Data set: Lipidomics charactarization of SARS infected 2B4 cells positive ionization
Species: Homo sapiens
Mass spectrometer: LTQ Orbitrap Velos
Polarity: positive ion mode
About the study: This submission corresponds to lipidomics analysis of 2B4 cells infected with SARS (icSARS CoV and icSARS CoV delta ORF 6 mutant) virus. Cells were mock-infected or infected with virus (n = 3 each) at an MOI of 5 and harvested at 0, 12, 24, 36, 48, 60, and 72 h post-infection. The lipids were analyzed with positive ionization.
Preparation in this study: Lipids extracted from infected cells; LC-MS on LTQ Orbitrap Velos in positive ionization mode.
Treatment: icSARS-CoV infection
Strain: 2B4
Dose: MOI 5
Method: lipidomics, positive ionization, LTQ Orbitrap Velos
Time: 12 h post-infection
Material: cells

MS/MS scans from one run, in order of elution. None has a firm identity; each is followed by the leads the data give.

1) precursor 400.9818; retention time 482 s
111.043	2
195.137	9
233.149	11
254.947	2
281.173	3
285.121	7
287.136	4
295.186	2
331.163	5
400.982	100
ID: By mass alone: 111.043 C6H7O2+.

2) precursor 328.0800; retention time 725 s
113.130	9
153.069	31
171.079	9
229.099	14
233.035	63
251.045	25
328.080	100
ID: Reads as calcium adduct ion (CaC13H20O7+). Confidence 0.75.

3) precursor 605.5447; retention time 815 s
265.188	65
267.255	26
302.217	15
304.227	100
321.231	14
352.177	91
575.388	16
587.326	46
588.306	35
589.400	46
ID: Composition C39H73O4+; not identified further. A better scan would help confirm this. Much of the strong signal is not assigned to this ion.

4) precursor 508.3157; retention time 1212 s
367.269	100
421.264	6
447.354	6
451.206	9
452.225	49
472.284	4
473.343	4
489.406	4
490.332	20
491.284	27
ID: Best ion formula, uncertain: C28H47NO5P+. Another ion of the same compound would help confirm this.

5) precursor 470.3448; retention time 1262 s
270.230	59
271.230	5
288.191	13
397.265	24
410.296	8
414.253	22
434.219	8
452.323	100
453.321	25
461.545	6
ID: Best ion formula, uncertain: C26H48NO6+. A better scan would help confirm this. Much of the strong signal is not assigned to this ion.

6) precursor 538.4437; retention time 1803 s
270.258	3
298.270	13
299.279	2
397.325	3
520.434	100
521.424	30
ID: Best ion formula, uncertain: C32H60NO5+. A better scan would help confirm this. Confidence 0.79.
Annotated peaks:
520.434 = C32H58NO4+ loss of H2O

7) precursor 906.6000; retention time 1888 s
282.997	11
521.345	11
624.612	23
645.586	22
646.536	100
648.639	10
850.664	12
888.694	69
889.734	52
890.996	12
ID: Best ion formula, uncertain: C47H89NO13P+.

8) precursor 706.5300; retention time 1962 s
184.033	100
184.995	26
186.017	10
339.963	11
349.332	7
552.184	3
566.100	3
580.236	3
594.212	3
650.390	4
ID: Ranked ion formulas (unconfirmed): C36H78NNaO8P+ (score 0.14, explains 50%).
